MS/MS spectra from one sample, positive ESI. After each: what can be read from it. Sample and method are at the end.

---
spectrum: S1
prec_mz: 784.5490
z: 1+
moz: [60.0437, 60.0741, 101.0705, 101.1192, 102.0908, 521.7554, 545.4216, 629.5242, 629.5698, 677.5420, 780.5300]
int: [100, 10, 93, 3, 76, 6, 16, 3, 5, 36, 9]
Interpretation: Low-mass fragments fit 101.0705 C4H9N2O+, 60.0437 C2H6NO+. tR 8.8 min.

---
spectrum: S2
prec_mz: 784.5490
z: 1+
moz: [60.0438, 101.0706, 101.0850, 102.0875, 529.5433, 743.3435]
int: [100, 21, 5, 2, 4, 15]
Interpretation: Low-mass fragments fit 101.0706 C4H9N2O+, 60.0438 C2H6NO+. tR 8.8 min.

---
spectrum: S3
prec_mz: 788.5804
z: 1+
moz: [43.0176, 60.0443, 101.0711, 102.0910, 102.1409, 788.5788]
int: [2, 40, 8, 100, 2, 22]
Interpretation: Low-mass fragments fit 101.0711 C4H9N2O+, 60.0443 C2H6NO+. tR 8.8 min.

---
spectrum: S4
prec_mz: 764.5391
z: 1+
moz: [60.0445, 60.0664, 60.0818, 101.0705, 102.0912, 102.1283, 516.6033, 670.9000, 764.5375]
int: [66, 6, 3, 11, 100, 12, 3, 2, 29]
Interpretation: Low-mass fragments fit 102.1283 C6H16N+, 101.0705 C4H9N2O+, 60.0445 C2H6NO+. tR 8.8 min.

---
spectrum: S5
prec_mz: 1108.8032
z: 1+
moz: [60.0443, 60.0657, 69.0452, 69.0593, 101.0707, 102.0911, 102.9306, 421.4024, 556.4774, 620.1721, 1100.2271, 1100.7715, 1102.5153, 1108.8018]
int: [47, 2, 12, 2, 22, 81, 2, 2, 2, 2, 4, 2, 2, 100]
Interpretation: Low-mass fragments fit 101.0707 C4H9N2O+, 69.0452 C3H5N2+, 60.0443 C2H6NO+. tR 8.8 min.

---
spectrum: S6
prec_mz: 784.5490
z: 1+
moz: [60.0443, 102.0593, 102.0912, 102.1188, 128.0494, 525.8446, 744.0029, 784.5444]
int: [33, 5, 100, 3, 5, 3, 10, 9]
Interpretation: Low-mass fragments fit 128.0494 C9H6N+, 60.0443 C2H6NO+. tR 8.8 min.

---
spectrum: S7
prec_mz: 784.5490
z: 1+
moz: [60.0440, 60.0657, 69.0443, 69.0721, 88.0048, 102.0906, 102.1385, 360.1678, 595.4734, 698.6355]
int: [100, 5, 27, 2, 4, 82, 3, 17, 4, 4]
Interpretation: Low-mass fragments fit 69.0443 C3H5N2+, 60.0440 C2H6NO+. tR 8.8 min.

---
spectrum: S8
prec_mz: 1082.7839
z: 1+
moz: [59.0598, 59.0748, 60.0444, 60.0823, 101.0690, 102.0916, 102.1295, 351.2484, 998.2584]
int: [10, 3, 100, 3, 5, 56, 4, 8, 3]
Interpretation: Low-mass fragments fit 60.0444 C2H6NO+, 59.0598 C2H7N2+. tR 8.9 min.

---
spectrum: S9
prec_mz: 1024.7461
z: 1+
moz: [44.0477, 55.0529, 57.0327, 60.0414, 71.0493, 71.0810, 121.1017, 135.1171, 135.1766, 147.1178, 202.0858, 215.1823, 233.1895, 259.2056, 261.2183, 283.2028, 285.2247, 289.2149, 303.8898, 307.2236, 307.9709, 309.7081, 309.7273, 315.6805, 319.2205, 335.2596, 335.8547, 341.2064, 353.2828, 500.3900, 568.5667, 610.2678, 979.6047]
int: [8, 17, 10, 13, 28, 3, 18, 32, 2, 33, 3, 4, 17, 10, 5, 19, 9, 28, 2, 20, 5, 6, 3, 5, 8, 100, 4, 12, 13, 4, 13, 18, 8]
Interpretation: Low-mass fragments fit 147.1178 C11H15+, 135.1171 C10H15+, 121.1017 C9H13+, 57.0327 C3H5O+. tR 8.9 min.

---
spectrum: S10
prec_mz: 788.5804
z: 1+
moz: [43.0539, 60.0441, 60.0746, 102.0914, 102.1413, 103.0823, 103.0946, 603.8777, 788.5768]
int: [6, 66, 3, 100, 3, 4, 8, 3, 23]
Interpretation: Low-mass fragments fit 60.0441 C2H6NO+, 43.0539 C3H7+. tR 8.9 min.

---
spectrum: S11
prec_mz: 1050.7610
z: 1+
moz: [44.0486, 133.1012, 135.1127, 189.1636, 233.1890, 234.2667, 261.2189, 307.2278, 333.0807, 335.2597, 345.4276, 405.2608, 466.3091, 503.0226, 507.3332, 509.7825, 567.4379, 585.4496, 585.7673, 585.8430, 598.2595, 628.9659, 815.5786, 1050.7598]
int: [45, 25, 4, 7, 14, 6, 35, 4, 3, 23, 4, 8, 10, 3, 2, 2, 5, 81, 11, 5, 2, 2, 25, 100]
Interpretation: Low-mass fragments fit 133.1012 C10H13+, 44.0486 C2H6N+. tR 8.9 min.

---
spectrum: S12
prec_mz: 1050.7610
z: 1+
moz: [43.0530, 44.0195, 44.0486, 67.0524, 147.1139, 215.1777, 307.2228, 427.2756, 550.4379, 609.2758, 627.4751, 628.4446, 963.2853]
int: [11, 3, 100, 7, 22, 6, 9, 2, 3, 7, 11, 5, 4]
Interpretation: Low-mass fragments fit 44.0486 C2H6N+, 43.0530 C3H7+. tR 9.0 min.

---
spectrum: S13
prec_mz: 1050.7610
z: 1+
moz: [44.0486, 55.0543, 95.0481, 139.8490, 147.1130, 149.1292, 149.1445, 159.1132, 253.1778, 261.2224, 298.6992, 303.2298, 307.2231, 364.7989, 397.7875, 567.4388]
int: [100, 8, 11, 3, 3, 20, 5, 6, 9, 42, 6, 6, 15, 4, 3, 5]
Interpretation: Low-mass fragments fit 55.0543 C4H7+, 44.0486 C2H6N+. tR 9.0 min.

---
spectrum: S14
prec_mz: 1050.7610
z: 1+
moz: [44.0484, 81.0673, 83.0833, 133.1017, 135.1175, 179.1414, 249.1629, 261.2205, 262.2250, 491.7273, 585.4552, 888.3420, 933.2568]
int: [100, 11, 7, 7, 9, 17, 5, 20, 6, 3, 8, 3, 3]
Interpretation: Low-mass fragments fit 135.1175 C10H15+, 133.1017 C10H13+, 44.0484 C2H6N+. tR 9.0 min.

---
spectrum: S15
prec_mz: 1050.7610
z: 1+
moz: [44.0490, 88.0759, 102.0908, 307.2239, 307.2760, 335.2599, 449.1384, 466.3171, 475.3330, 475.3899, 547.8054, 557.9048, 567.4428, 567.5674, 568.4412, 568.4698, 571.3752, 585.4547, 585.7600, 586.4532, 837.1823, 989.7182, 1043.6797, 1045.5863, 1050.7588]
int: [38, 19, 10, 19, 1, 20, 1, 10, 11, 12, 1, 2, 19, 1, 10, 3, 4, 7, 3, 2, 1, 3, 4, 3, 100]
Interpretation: Low-mass fragments fit 88.0759 C4H10NO+, 44.0490 C2H6N+. tR 9.1 min.

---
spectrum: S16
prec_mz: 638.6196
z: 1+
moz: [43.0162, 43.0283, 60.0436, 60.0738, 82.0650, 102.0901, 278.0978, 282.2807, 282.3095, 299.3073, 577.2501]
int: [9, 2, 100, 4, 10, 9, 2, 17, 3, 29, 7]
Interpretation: Low-mass fragments fit 82.0650 C5H8N+, 60.0436 C2H6NO+. Ranked ion formulas (unconfirmed): C44H80NO+ 0.33. tR 9.1 min.

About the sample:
Species: Thapsia garganica
Preparation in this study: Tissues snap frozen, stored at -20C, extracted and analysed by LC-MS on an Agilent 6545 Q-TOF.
Dataset: Thapsia Chemical Defense
Keywords: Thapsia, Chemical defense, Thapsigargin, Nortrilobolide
